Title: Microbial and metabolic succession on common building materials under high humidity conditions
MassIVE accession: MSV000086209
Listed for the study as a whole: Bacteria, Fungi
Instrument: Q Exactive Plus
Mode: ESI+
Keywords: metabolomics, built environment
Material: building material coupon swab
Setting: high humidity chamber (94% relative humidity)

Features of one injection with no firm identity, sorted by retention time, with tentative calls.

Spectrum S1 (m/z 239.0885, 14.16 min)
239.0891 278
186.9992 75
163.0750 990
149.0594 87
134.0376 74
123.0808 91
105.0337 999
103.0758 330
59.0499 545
Low-mass fragments fit 123.0808 C8H11O+, 103.0758 C5H11O2+, 59.0499 C3H7O+. Tentative formulas, best first: C10H16NaO5+, score 0.17.

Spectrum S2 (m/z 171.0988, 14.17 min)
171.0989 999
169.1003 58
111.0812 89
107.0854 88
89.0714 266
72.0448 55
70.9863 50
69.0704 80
Ion formula C7H16NaO3+; adduct and structure open. Another ion of the same compound would help confirm this.

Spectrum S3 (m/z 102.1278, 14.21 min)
102.1279 999 precursor
74.0969 135 C4H12N+
74.0605 25
60.0449 17
59.0735 16
58.0656 85 C3H8N+
57.9558 16
C6H16N+; most likely C6H15N as [M+H]+. No structure assigned. Likely class: Organonitrogen compounds. Confidence 0.88.
Structure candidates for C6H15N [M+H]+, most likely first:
  Triethylamine, CCN(CC)CC 0.43
  none of these 0.57

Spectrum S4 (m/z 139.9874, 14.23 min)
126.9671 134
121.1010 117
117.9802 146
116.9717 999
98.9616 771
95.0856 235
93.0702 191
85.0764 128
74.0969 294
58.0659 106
Not annotated.

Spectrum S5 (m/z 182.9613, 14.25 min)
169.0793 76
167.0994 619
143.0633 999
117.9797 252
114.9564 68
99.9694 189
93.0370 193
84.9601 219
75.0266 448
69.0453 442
Likely inorganic or metal-containing ion. This scan alone may not settle the call. Confidence 0.75.

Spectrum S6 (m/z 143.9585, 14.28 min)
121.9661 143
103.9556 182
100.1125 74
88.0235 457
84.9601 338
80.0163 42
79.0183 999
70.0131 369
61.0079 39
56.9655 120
Likely inorganic or metal-containing ion. This scan alone may not settle the call. Confidence 0.78.

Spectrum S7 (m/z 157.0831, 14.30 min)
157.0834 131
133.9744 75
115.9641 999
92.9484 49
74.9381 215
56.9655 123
Ion formula C6H14NaO3+; adduct and structure open. Another ion of the same compound would help confirm this. Much of the strong signal is not assigned to this ion.

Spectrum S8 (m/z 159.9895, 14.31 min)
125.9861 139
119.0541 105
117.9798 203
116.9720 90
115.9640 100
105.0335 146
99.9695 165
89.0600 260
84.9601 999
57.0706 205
Precursor loses C2H2O to 117.9798, C2H4O2 to 99.9695.

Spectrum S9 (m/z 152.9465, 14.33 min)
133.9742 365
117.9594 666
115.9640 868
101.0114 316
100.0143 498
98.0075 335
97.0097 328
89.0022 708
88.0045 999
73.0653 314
Not annotated.

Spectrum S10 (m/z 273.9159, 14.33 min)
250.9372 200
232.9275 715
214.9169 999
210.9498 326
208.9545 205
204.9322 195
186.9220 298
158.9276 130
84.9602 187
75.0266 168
Likely inorganic or metal-containing ion. Confidence 0.80.

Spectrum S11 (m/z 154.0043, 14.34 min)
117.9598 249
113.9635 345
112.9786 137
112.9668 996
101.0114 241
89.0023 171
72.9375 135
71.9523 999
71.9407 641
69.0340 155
No annotation.

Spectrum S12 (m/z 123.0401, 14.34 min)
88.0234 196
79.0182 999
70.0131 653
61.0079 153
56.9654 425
Probably not a sample metabolite as such: magnesium adduct ion, MgC4H7N2O+. Confidence 0.75.

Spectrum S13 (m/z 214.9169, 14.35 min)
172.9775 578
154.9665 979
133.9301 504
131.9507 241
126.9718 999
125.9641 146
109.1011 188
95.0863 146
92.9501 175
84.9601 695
Likely inorganic or metal-containing ion. Confidence 0.80.

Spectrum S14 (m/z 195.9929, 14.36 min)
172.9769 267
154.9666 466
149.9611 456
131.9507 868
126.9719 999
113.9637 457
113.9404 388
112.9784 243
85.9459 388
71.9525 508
Likely inorganic or metal-containing ion. Confidence 0.80.

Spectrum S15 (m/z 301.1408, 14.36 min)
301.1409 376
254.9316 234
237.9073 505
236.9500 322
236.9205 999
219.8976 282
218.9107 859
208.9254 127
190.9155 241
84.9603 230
Tentative composition C18H21O4+. May be an in-source fragment. Much of the strong signal is not assigned to this ion.
